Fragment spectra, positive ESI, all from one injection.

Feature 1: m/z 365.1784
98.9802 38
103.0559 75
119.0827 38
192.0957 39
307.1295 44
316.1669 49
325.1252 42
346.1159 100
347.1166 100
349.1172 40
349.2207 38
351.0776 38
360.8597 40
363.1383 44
Unassigned. RT 967 s.

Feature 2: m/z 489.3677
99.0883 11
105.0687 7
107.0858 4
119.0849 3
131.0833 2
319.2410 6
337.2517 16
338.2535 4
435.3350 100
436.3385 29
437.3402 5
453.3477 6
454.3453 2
Ion formula probably C29H49N2O4+. Confidence 0.51. RT 975 s.
Peak formulas, by exact mass: m/z 453.3477 C29H45N2O2+ (loss of 2 H2O); m/z 435.3350 C29H43N2O+ (loss of 3 H2O); m/z 107.0858 C8H11+; m/z 105.0687 C8H9+

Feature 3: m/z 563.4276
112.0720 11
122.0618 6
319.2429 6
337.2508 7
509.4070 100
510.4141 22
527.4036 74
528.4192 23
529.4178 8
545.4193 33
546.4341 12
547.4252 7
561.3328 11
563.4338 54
Mass differences fit 2 H2O to 527.4036. RT 984 s.

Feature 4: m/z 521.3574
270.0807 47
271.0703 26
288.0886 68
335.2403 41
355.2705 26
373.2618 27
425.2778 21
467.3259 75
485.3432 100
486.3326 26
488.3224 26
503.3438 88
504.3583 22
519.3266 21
Ion formula C29H49N2O6+; adduct and structure open. This ion alone may not settle the call. Confidence 0.96. RT 987 s.
Peak formulas, by exact mass: m/z 503.3438 C29H47N2O5+ (loss of H2O); m/z 467.3259 C29H43N2O3+ (loss of 3 H2O); m/z 425.2778 C26H37N2O3+ (loss of C3H12O3); m/z 373.2618 C26H33N2+ (loss of C3H16O6); m/z 355.2705 C23H35N2O+ (loss of C6H14O5); m/z 335.2403 C17H35O6+ (loss of C12H14N2)

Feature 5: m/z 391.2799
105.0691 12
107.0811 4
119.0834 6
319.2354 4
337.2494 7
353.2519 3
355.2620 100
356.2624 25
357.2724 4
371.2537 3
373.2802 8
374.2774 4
[M+H-H2O]+ of C24H40O5; probably cholic acid, CC(CCC(=O)O)C1CCC2C3C(O)CC4CC(O)CCC4(C)C3CC(O)C12C or a near isomer. Class: Steroids and steroid derivatives. Confidence 0.74. RT 988 s.
Structure candidates, most likely first: 30% Apocholic acid, CC(CCC(=O)O)C1CCC2=C3CCC4CC(O)CCC4(C)C3CC(O)C21C as [M+H]+; 17% cholic acid, CC(CCC(=O)O)C1CCC2C3C(O)CC4CC(O)CCC4(C)C3CC(O)C12C as [M+H-H2O]+; 8% 3a,7k-chenodeoxy-cholic-acid, CC(CCC(=O)O)C1CCC2C3C(=O)CC4CC(O)CCC4(C)C3CCC12C as [M+H]+; 6% 3beta-Hydroxy-11-oxo-5beta-cholan-24-oic Acid, CC(CCC(=O)O)C1CCC2C3CCC4CC(O)CCC4(C)C3C(=O)CC12C as [M+H]+; 39% not listed
Peak formulas, by exact mass: m/z 355.2620 C24H35O2+ (loss of 2 H2O); m/z 337.2494 C24H33O+ (loss of 3 H2O); m/z 119.0834 C9H11+; m/z 105.0691 C8H9+

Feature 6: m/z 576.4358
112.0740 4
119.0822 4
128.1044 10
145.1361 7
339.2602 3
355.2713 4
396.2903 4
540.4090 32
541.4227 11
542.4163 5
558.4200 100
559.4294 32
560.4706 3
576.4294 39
Mass differences fit H2O to 558.4200, 2 H2O to 540.4090. RT 999 s.

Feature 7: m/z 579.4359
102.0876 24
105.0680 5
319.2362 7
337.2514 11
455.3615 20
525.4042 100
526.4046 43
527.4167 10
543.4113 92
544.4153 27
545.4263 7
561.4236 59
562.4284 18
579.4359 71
Ion formula probably C33H59N2O6+. Confidence 0.54. RT 1004 s.
Structure candidates for C33H58N2O6 [M+H]+, most likely first: 14% CC(CCC(=O)NCCCCNC(=O)OC(C)(C)C)C1CCC2C3C(O)CC4CC(O)CCC4(C)C3CC(O)C12C; 86% not listed
Peak formulas, by exact mass: m/z 579.4359 C33H59N2O6+ precursor; m/z 561.4236 C33H57N2O5+ (loss of H2O); m/z 543.4113 C33H55N2O4+ (loss of 2 H2O); m/z 525.4042 C33H53N2O3+ (loss of 3 H2O); m/z 319.2362 C19H31N2O2+; m/z 105.0680 C8H9+

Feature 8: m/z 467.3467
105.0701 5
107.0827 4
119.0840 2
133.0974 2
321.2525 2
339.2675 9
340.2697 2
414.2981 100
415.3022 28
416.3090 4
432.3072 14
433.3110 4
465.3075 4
Likely formula C26H43NO5 ([M+NH4]+, ion C26H47N2O5+). Class: Steroids and steroid derivatives. Confidence 0.99. RT 1012 s.
Structure candidates for C26H43NO5 [M+NH4]+, most likely first: 24% Glycohyodeoxycholic acid, CC(CCC(=O)NCC(=O)O)C1CCC2C3CC(O)C4CC(O)CCC4(C)C3CCC12C; 23% glycodeoxycholic acid, CC(CCC(=O)NCC(=O)O)C1CCC2C3CCC4CC(O)CCC4(C)C3CC(O)C12C; 53% not listed
Peak formulas, by exact mass: m/z 432.3072 C26H42NO4+ (loss of H2O + NH3); m/z 414.2981 C26H40NO3+ (loss of 2 H2O + NH3); m/z 339.2675 C24H35O+ (loss of C2H12N2O4); m/z 105.0701 C8H9+

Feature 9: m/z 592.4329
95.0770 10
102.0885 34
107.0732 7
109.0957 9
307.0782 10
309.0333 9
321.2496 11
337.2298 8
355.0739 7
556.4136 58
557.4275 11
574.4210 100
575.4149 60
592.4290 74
Mass differences fit H2O to 574.4210, 2 H2O to 556.4136. RT 1015 s.

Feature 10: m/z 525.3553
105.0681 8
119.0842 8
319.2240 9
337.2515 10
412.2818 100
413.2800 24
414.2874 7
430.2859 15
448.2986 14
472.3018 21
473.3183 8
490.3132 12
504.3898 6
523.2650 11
Ion formula probably C28H49N2O7+. Confidence 0.57. RT 1018 s.
Peak formulas, by exact mass: m/z 490.3132 C28H44NO6+ (loss of H2O + NH3); m/z 473.3183 C24H45N2O7+ (loss of C4H4); m/z 472.3018 C28H42NO5+ (loss of 2 H2O + NH3); m/z 448.2986 C26H42NO5+ (loss of C2H7NO2); m/z 413.2800 C25H37N2O3+ (loss of C3H12O4); m/z 412.2818 C26H38NO3+ (loss of C2H11NO4); m/z 119.0842 C9H11+; m/z 105.0681 C8H9+

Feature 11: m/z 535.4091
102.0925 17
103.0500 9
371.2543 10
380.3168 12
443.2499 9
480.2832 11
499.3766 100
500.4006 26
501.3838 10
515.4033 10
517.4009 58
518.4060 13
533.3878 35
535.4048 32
Mass differences fit HF to 515.4033. Fragments with one fitting formula: 102.0925 C5H12NO+. RT 1020 s.

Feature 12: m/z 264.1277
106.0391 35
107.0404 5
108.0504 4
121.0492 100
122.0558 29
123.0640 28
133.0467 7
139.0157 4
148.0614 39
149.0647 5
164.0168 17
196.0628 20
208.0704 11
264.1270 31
Mass differences fit C5H8 to 196.0628. Candidate ion formulas, none certain: C11H22NO4S+ (71% of fragment height). RT 1023 s.

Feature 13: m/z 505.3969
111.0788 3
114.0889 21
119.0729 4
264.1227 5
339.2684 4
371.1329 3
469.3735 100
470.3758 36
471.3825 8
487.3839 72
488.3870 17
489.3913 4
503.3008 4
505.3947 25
Ion formula probably C30H53N2O4+. Confidence 0.58. RT 1028 s.
Peak formulas, by exact mass: m/z 505.3947 C30H53N2O4+ precursor; m/z 487.3839 C30H51N2O3+ (loss of H2O); m/z 469.3735 C30H49N2O2+ (loss of 2 H2O); m/z 264.1227 C14H18NO4+

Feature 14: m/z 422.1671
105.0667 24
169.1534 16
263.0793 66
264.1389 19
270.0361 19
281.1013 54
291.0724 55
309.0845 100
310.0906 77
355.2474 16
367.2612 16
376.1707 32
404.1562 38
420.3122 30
Mass differences fit H2O to 404.1562. Candidate ion formulas, none certain: C16H29N3O8P+ (69% of fragment height). RT 1030 s.

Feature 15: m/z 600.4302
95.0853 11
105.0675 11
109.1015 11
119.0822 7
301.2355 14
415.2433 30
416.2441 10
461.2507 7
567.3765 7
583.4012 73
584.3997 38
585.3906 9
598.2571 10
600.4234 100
Mass differences fit NH3 to 583.4012. Fragments with one fitting formula: 109.1015 C8H13+. RT 1034 s.

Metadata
Organism or sample type: Bacillus velezensis
Mass spectrometer: micrOTOF-Q II
Preparation in this study: Cultures in A1 liquid medium extracted with ethyl acetate; reverse phase C18 LC-MS on micrOTOF-Q II, electrospray positive mode.
Method: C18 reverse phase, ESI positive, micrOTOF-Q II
Medium: A1 liquid medium
Insecticidal activity class: C
Material: bacterial culture extract
Extract: ethyl acetate
Study: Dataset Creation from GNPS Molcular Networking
